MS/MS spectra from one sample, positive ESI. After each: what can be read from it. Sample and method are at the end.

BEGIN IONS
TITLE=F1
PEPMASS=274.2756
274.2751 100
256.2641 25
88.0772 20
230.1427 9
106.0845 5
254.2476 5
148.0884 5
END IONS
Likely formula C16H35NO2 ([M+H]+, ion C16H36NO2+). Likely class: Fatty Acyls. Retention time: 604 s.
Ranked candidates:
Lauryldiethanolamine, CCCCCCCCCCCCN(CCO)CCO as [M+H]+: 0.30
Palmitic acid, CCCCCCCCCCCCCCCC(=O)O as [M+NH4]+: 0.04
something else: 0.66
Fragment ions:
274.2751: C16H36NO2+ (precursor)
256.2641: C16H34NO+ (loss of H2O)
106.0845: C4H12NO2+
88.0772: C4H10NO+

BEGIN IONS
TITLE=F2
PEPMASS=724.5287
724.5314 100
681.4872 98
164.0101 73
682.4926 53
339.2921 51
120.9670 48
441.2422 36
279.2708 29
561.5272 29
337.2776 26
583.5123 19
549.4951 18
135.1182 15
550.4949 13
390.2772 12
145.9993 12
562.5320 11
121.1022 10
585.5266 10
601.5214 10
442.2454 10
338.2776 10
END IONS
Ion formula probably C39H76NNaO7P+. Likely class: Glycerophospholipids. Retention time: 485 s.
Fragment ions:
724.5314: C39H76NNaO7P+ (precursor)
681.4872: C37H71NaO7P+ (loss of C2H5N)
601.5214: C37H70NaO4+
585.5266: C37H70NaO3+
583.5123: C37H68NaO3+
441.2422: C21H39NaO6P+
279.2708: C19H35O+
135.1182: C10H15+
121.1022: C9H13+
120.9670: C2H2O4P+

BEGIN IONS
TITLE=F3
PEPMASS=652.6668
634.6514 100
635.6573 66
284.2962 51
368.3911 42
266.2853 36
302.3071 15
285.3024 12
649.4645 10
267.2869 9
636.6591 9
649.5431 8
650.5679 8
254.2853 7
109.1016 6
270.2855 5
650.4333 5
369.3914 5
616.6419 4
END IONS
Probably Cer 42:0;O2, C42H85NO3, as [M+H]+. Retention time: 616 s.
Fragment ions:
634.6514: C42H84NO2+ (loss of H2O)
616.6419: C42H82NO+ (loss of 2 H2O)
368.3911: C24H50NO+
302.3071: C18H40NO2+
284.2962: C18H38NO+
266.2853: C18H36N+
254.2853: C17H36N+
109.1016: C8H13+

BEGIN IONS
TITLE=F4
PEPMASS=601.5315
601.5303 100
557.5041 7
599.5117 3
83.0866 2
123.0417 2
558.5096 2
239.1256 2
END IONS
Reads as inorganic or metal-containing ion. A better scan would help confirm this. Retention time: 596 s.

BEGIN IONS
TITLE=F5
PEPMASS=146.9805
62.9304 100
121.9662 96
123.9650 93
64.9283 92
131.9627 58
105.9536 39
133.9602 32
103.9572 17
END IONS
Reads as inorganic or metal-containing ion. Retention time: 686 s.

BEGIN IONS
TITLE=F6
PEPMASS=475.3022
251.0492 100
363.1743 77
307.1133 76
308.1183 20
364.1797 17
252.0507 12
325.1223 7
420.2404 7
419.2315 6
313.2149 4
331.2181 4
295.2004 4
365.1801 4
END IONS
Likely formula C28H43O4P ([M+H]+, ion C28H44O4P+). Retention time: 474 s.

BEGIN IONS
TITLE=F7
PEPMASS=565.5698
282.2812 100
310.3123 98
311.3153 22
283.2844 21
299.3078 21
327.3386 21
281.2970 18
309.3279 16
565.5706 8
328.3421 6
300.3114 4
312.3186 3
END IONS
Likely N-[2-(hexadecanoylamino)ethyl]octadecanamide, CCCCCCCCCCCCCCCCCC(=O)NCCNC(=O)CCCCCCCCCCCCCCC or a close isomer (C36H72N2O2, [M+H]+). Likely class: Fatty Acyls. Retention time: 588 s.
Ranked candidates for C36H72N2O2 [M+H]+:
N-[2-(hexadecanoylamino)ethyl]octadecanamide, CCCCCCCCCCCCCCCCCC(=O)NCCNC(=O)CCCCCCCCCCCCCCC: 0.73
something else: 0.27
Fragment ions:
565.5706: C36H73N2O2+ (precursor)
327.3386: C20H43N2O+
310.3123: C20H40NO+
309.3279: C20H41N2+
299.3078: C18H39N2O+
282.2812: C18H36NO+
281.2970: C18H37N2+

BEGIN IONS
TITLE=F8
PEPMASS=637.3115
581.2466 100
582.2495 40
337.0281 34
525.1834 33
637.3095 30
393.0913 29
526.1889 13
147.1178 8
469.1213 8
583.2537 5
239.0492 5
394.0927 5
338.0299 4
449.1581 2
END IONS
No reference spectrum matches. Candidate ion formulas, none certain: C29H49O15+, score 0.17. Neutral losses: C4H8 to 581.2466. Retention time: 493 s.

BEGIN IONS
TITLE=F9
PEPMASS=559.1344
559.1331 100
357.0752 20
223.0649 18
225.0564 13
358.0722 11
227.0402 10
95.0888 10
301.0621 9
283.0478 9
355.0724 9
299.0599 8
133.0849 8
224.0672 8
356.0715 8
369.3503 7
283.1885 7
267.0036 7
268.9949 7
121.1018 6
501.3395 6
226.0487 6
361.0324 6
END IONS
Reads as siloxane background ion. A better scan would help confirm this. Retention time: 503 s.

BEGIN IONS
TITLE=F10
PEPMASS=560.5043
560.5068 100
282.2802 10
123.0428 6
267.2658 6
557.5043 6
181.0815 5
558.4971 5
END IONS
Probably Cer 34:1;O2, C34H67NO3, as [M+Na]+. This ion alone may not settle the call. Retention time: 643 s.
Fragment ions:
560.5068: C34H67NNaO3+ (precursor)
282.2802: C18H36NO+
267.2658: C18H35O+
181.0815: C8H14NaO3+

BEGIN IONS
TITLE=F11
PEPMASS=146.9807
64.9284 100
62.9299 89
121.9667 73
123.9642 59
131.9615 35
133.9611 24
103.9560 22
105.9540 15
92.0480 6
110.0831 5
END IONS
Reads as inorganic or metal-containing ion. Retention time: 622 s.

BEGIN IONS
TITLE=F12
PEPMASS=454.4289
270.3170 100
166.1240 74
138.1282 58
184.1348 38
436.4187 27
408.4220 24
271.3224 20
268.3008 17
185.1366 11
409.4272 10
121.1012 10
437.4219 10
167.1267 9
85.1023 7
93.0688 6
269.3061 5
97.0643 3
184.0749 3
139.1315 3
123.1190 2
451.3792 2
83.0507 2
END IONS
Tentatively 10-(octadecylamino)-10-oxodecanoic acid, CCCCCCCCCCCCCCCCCCNC(=O)CCCCCCCCC(=O)O or a related isomer (C28H55NO3, [M+H]+). Likely class: Fatty Acyls. Retention time: 549 s.
Ranked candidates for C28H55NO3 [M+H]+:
10-(octadecylamino)-10-oxodecanoic acid, CCCCCCCCCCCCCCCCCCNC(=O)CCCCCCCCC(=O)O: 0.69
something else: 0.31
Fragment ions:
436.4187: C28H54NO2+ (loss of H2O)
408.4220: C27H54NO+ (loss of CH2O2)
270.3170: C18H40N+
268.3008: C18H38N+
184.1348: C10H18NO2+
166.1240: C10H16NO+
138.1282: C9H16N+
121.1012: C9H13+
93.0688: C7H9+
85.1023: C6H13+

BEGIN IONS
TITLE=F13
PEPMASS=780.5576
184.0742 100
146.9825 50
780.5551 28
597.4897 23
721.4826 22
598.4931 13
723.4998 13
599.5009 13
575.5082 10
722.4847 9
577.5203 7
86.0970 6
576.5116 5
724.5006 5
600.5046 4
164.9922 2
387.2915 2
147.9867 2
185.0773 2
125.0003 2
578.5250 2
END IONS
Ion formula probably C42H80NNaO8P+. Likely class: Glycerophospholipids. Retention time: 557 s.
Fragment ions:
780.5551: C42H80NNaO8P+ (precursor)
723.4998: C39H73NaO8P+ (loss of C3H7N)
721.4826: C39H71NaO8P+ (loss of C3H9N)
575.5082: C37H67O4+
86.0970: C5H12N+

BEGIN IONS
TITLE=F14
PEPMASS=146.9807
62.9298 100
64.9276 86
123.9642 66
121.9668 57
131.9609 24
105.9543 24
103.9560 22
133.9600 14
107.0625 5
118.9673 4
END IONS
Reads as inorganic or metal-containing ion. Retention time: 655 s.

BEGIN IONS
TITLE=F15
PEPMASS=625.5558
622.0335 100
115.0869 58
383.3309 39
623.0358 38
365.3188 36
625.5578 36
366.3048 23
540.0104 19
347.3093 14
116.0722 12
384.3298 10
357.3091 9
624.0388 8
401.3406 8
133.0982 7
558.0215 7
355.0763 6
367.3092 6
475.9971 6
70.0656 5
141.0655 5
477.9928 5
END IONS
Composition C37H73N2O5+; not identified further. Some main peaks are unassigned, so the spectrum may be mixed. Retention time: 549 s.

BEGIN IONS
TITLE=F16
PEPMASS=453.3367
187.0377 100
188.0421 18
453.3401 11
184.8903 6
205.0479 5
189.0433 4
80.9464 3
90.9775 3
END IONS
Ion formula probably C28H46NaO3+. Retention time: 601 s.
Ranked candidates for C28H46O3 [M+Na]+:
Cc1c(O)cc2c(c1C=O)OC(C)(CCCC(C)CCCC(C)CCCC(C)C)CC2: 0.11
Cc1cc(O)c(C=O)c2c1OC(C)(CCCC(C)CCCC(C)CCCC(C)C)CC2: 0.10
CC(=O)c1c(O)ccc2c1OC(C)(CCCC(C)CCCC(C)CCCC(C)C)CC2: 0.06
CC(=O)c1cc2c(cc1O)OC(C)(CCCC(C)CCCC(C)CCCC(C)C)CC2: 0.04
something else: 0.69

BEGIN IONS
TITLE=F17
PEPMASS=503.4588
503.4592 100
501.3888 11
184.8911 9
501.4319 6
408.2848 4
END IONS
Composition C30H60N2NaO2+; not identified further. This ion alone may not settle the call. Retention time: 598 s.

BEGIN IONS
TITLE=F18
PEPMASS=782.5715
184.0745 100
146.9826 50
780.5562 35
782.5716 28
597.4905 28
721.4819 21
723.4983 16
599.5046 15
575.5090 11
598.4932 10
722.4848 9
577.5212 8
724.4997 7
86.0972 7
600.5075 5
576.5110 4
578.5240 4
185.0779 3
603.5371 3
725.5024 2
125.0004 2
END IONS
Ion formula probably C42H82NNaO8P+. Likely class: Glycerophospholipids. Retention time: 547 s.
Fragment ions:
782.5716: C42H82NNaO8P+ (precursor)
723.4983: C39H73NaO8P+ (loss of C3H9N)
575.5090: C37H67O4+
86.0972: C5H12N+

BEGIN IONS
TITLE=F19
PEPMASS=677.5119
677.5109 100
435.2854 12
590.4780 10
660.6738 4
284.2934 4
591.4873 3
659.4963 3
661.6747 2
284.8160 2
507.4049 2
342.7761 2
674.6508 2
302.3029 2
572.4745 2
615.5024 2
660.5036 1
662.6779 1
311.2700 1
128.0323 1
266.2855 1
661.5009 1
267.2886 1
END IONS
Likely formula C37H70N2O7 ([M+Na]+, ion C37H70N2NaO7+). Likely class: Carboxylic acids and derivatives. A better scan would help confirm this. Retention time: 608 s.
Ranked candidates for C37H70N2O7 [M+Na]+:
CC(C)CCCCCCCCCCCC(=O)OC(CCCCCCCCCCCC(C)C)CC(=O)NCC(=O)NC(CO)C(=O)O: 0.39
NAGlySer 15:0/17:0, CCCCCCCCCCCCCCC(=O)OC(CCCCCCCC)CCCCCCCC(=O)NCC(=O)NC(CO)C(=O)O: 0.06
CCCC(C)CCCCCCCCCC(CC(=O)NCC(=O)NC(CO)C(=O)O)OC(=O)CCCCCCCCCCCC(C)C: 0.04
something else: 0.51
Fragment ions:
677.5109: C37H70N2NaO7+ (precursor)
659.4963: C37H68N2NaO6+ (loss of H2O)
435.2854: C22H40N2NaO5+
302.3029: C18H40NO2+
284.2934: C18H38NO+
266.2855: C18H36N+
128.0323: C3H7NNaO3+

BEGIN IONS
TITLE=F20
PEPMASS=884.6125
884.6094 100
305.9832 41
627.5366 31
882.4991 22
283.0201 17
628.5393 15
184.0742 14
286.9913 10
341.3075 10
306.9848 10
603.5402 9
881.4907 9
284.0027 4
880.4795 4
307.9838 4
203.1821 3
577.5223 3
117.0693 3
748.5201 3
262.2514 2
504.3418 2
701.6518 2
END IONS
Ion formula probably C48H87NO11P+. A better scan would help confirm this. Retention time: 567 s.
Fragment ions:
884.6094: C48H87NO11P+ (precursor)
627.5366: C41H71O4+
603.5402: C39H71O4+
577.5223: C37H69O4+
504.3418: C26H51NO6P+
341.3075: C21H41O3+
307.9838: C8H7NO10P+
283.0201: C8H12O9P+
262.2514: C18H32N+
117.0693: C9H9+

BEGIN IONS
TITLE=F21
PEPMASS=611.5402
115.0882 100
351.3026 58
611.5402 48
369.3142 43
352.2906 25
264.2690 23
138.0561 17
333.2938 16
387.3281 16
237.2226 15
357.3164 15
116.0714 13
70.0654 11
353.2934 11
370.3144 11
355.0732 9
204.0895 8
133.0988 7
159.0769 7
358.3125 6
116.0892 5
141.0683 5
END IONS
Likely formula C36H70N2O5 ([M+H]+, ion C36H71N2O5+). Likely class: Carboxylic acids and derivatives. A better scan would help confirm this. Retention time: 537 s.
Ranked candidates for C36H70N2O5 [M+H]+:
CCCCCCCCCCCCCC(CC(=O)NC(CCCN)C(=O)O)OC(=O)CCCCCCCCCCCC(C)C (in silico): 0.07
CCCCCCCCCCCCCCC(=O)OC(CCCCCCCCCCCCC)CC(=O)NC(CCCN)C(=O)O (in silico): 0.03
something else: 0.90
Fragment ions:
611.5402: C36H71N2O5+ (precursor)
369.3142: C21H41N2O3+
351.3026: C21H39N2O2+
333.2938: C21H37N2O+
264.2690: C18H34N+
237.2226: C16H29O+
159.0769: C6H11N2O3+
141.0683: C11H9+
138.0561: C7H8NO2+
133.0988: C5H13N2O2+
116.0714: C5H10NO2+
115.0882: C5H11N2O+
70.0654: C4H8N+

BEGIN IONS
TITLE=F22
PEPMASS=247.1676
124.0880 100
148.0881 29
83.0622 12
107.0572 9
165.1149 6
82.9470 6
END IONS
Ion formula probably C12H19N6+. Retention time: 593 s.
Fragment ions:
165.1149: C8H13N4+ (loss of C4H6N2)
148.0881: C8H10N3+ (loss of C4H9N3)
124.0880: C6H10N3+
83.0622: C4H7N2+

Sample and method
Sample origin: Homo sapiens
MS platform: maXis
Preparation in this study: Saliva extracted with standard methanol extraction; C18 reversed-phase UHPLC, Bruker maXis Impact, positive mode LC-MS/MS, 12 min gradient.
Run details: extract: methanol; material: saliva; treatment: after tooth brushing; time: time point 8
Title: SEED - Saliva Metabolomics
Tags: SEED, Saliva
MassIVE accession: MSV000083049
